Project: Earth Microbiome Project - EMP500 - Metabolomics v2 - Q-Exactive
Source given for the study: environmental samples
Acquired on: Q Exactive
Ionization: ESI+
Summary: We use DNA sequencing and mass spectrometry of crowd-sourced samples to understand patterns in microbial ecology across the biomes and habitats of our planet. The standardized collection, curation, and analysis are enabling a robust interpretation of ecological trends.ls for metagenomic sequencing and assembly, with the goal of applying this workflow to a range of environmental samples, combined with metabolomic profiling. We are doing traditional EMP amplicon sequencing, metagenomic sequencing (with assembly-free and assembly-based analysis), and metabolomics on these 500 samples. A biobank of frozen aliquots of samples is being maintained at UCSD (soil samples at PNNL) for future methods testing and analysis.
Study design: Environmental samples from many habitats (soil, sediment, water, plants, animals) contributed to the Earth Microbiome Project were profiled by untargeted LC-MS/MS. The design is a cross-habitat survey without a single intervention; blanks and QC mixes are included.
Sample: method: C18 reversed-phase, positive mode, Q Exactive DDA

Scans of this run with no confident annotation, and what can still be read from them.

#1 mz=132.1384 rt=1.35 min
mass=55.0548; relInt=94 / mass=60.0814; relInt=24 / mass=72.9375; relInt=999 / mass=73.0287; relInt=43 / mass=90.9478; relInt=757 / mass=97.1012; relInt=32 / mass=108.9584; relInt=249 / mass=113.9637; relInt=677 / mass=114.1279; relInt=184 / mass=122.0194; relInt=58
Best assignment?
Tentative composition C7H18NO+. Much of the strong signal is not assigned to this ion.

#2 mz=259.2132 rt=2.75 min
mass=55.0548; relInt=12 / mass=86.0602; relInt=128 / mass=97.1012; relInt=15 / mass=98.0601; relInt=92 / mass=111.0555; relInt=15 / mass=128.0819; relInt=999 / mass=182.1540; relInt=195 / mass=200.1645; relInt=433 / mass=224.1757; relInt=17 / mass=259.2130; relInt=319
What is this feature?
Formula candidates: C12H27N4O2+ (97% of fragment height). Top candidate: [M+H]+ of C12H26N4O2. Under C12H27N4O2+: main product ions: 200.1645 C11H22NO2+, 182.1540 C11H20NO+, 128.0819 C5H10N3O+, 98.0601 C5H8NO+, 86.0602 C4H8NO+. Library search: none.

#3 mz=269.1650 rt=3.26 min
mass=97.0359; relInt=41 / mass=105.0700; relInt=313; assignment=C8H9+ (C9H12N2O lost) / mass=122.0966; relInt=57; assignment=C8H12N+ (C9H9NO lost) / mass=125.0962; relInt=43; assignment=C8H13O+ (C9H8N2 lost) / mass=133.1581; relInt=40 / mass=142.0427; relInt=50 / mass=148.0761; relInt=132; assignment=C9H10NO+ (C8H11N lost) / mass=252.1384; relInt=999; assignment=C17H18NO+ (NH3 lost) / mass=269.1638; relInt=96; assignment=precursor
Annotation?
[M+H]+ of C17H20N2O, probably 2-(2-aminoethyl)-N-(2-phenylethyl)benzamide, NCCc1ccccc1C(=O)NCCc1ccccc1. (p = 0.73).
Ranked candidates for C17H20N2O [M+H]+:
0.73 2-(2-aminoethyl)-N-(2-phenylethyl)benzamide, NCCc1ccccc1C(=O)NCCc1ccccc1
0.27 none of these
